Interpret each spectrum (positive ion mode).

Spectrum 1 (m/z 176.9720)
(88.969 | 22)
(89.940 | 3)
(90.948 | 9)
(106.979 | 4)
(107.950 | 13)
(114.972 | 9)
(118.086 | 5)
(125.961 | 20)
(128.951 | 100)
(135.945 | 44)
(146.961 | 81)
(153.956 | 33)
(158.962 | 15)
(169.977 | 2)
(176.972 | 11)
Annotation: Reads as inorganic or metal-containing ion. Estimated probability 0.80. Elutes at 0.8 min.

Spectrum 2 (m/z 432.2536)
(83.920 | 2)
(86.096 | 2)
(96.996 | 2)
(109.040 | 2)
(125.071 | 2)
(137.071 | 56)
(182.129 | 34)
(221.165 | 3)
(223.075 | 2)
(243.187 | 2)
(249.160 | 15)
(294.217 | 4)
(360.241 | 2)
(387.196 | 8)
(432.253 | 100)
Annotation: Formula candidates: C20H38N3O5S+, score 0.17. Losses from the precursor: C2H7N to 387.196. Elutes at 0.8 min.

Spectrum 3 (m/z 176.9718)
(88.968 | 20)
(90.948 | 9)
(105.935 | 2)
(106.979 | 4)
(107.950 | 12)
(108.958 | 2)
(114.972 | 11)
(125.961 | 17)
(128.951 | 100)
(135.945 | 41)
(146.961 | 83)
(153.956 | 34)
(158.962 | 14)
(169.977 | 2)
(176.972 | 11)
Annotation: Reads as inorganic or metal-containing ion. Estimated probability 0.80. Elutes at 0.9 min.

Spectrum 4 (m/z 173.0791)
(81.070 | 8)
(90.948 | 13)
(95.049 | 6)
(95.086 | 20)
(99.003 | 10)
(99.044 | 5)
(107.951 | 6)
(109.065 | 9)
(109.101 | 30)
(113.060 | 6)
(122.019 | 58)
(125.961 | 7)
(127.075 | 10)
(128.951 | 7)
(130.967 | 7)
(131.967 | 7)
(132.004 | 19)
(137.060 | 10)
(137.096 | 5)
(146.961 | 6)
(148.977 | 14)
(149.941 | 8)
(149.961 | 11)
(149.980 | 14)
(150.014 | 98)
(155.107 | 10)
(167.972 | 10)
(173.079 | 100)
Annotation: Best ion formula, uncertain: C6H14NaO4+. This spectrum alone may not be enough to confirm it. Much of the strong signal is not assigned to this ion. Elutes at 0.9 min.

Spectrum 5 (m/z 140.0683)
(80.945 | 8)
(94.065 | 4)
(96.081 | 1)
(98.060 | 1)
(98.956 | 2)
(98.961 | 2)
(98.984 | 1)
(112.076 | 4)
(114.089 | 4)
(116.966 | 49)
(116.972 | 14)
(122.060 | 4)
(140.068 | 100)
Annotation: Reads as inorganic or metal-containing ion. Estimated probability 0.80. Elutes at 0.9 min.

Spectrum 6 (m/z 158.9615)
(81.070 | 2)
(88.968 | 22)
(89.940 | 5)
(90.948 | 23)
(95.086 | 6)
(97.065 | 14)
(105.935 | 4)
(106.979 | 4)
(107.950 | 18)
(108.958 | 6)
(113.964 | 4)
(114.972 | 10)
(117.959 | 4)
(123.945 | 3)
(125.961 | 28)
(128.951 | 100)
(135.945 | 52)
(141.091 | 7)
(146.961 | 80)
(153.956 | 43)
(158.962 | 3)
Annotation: Reads as inorganic or metal-containing ion. Estimated probability 0.80. Elutes at 0.9 min.

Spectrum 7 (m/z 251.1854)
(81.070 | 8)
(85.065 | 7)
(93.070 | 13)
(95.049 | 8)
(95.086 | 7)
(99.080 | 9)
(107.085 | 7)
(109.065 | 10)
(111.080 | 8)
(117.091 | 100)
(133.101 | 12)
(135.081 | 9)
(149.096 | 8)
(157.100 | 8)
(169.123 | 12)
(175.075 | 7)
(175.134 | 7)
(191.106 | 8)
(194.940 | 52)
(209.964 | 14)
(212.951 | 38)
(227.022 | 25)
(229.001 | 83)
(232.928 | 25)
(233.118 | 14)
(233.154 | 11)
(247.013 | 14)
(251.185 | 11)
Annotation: Assigned ions: 169.123 C10H17O2+, 135.081 C9H11O+, 133.101 C10H13+, 117.091 C6H13O2+, 109.065 C7H9O+, 93.070 C7H9+. Likely formula C12H26O5 ([M+H]+, ion C12H27O5+). Elutes at 0.8 min.

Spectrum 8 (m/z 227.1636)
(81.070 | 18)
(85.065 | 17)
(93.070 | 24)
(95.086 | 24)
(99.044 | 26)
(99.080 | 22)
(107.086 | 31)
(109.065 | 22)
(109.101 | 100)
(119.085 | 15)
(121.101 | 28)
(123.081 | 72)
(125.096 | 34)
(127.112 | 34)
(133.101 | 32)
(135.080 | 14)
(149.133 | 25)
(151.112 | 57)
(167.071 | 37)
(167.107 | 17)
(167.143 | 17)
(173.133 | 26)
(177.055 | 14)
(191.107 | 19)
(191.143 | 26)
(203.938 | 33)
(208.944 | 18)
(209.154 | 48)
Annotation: Assigned ions: 123.081 C8H11O+, 109.101 C8H13+. Likely formula C13H22O3 ([M+H]+, ion C13H23O3+). Estimated probability 0.86. Elutes at 0.9 min.

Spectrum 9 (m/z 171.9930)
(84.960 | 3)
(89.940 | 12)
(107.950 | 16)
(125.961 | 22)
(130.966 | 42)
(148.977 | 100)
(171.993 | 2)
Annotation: Reads as inorganic or metal-containing ion. Estimated probability 0.80. Elutes at 0.9 min.

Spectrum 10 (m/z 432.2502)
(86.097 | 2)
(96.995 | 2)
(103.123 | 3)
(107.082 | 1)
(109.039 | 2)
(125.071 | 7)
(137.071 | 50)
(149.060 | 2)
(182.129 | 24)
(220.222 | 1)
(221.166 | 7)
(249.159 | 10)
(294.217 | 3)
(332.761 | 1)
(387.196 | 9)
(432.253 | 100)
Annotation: Losses from the precursor: C2H7N to 387.196. Low-mass fragments fit 103.123 C5H15N2+. Elutes at 0.8 min.

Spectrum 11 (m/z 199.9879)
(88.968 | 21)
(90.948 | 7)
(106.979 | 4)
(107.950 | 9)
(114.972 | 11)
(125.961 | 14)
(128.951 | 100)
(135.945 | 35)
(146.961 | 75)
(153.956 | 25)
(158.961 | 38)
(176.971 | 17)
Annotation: Reads as inorganic or metal-containing ion. Estimated probability 0.80. Elutes at 0.8 min.

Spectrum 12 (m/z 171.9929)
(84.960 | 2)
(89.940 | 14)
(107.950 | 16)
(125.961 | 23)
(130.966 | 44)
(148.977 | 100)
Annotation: Reads as inorganic or metal-containing ion. Estimated probability 0.80. Elutes at 1.0 min.

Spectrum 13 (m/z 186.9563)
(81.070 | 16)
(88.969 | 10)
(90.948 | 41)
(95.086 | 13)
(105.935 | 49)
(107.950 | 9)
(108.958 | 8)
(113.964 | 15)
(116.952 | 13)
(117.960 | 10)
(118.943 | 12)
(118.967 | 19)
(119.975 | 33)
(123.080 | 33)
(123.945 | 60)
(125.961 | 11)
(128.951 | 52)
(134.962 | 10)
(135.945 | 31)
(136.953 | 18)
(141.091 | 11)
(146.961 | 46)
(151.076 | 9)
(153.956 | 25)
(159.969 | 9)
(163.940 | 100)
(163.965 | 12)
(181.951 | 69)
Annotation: Reads as inorganic or metal-containing ion. Estimated probability 0.80. Elutes at 0.8 min.

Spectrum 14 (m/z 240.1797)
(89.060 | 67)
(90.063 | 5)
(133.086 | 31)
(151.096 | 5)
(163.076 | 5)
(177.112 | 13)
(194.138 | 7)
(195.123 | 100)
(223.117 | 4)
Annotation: Fragments: 195.123 C8H19O5+, 194.138 C8H20NO4+, 177.112 C8H17O4+, 151.096 C6H15O4+, 89.060 C4H9O2+. [M+NH4]+ of C10H22O5, probably 3,6,9,12-Tetraoxatetradecan-1-ol, CCOCCOCCOCCOCCO. Class: Organooxygen compounds. Estimated probability 0.72. Elutes at 0.9 min.
Candidates for C10H22O5 [M+NH4]+, with the chance of each: 3,6,9,12-Tetraoxatetradecan-1-ol, CCOCCOCCOCCOCCO, p=0.72 | none of these, p=0.28

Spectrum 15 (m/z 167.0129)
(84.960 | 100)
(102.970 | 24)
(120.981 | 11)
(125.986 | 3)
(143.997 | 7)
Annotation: Reads as inorganic or metal-containing ion. Estimated probability 0.80. Elutes at 0.9 min.

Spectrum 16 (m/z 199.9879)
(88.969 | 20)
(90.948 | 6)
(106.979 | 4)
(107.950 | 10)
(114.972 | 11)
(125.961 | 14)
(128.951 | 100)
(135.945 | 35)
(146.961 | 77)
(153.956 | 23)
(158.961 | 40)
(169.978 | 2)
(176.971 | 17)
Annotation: Reads as inorganic or metal-containing ion. Estimated probability 0.80. Elutes at 0.9 min.

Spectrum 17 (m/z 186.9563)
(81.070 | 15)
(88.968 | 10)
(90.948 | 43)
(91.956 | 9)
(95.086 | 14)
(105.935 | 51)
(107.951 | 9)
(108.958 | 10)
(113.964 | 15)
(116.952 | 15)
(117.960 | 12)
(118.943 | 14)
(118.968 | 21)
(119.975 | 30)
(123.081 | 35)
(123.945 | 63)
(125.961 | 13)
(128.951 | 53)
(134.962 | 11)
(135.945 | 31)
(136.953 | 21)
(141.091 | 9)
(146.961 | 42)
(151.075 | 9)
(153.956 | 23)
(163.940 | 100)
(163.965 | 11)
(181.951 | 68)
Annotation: Reads as inorganic or metal-containing ion. Estimated probability 0.80. Elutes at 0.9 min.

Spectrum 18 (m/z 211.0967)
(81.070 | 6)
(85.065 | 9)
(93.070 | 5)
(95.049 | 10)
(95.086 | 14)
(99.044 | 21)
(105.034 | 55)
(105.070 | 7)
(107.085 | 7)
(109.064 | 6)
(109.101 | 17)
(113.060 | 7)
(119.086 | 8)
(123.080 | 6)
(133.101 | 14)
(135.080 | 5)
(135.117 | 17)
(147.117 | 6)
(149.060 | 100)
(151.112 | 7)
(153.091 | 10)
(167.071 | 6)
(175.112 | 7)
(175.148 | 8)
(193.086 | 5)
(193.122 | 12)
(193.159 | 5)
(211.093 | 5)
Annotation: Assigned ions: 149.060 C9H9O2+, 109.101 C8H13+, 105.034 C7H5O+, 99.044 C5H7O2+. Tentatively 2-(2-Hydroxyethoxy)ethyl benzoate, O=C(OCCOCCO)c1ccccc1 or a related isomer (C11H14O4, [M+H]+). Class: Benzene and substituted derivatives. Estimated probability 0.51. Elutes at 0.8 min.
Candidates for C11H14O4 [M+H]+, with the chance of each: 2-(2-Hydroxyethoxy)ethyl benzoate, O=C(OCCOCCO)c1ccccc1, p=0.46 | none of these, p=0.54

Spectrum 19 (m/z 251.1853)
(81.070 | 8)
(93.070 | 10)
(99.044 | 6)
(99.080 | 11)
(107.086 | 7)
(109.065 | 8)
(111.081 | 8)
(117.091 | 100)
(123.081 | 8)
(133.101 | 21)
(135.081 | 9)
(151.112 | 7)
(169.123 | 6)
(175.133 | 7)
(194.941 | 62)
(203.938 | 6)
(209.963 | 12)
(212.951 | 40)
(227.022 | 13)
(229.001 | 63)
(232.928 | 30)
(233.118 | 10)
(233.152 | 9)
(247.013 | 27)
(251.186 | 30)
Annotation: Fragment formulas: 133.101 C10H13+, 117.091 C6H13O2+, 99.080 C6H11O+, 93.070 C7H9+. Likely formula C12H26O5 ([M+H]+, ion C12H27O5+). Elutes at 0.9 min.

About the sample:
Sample metadata: blank or medium control
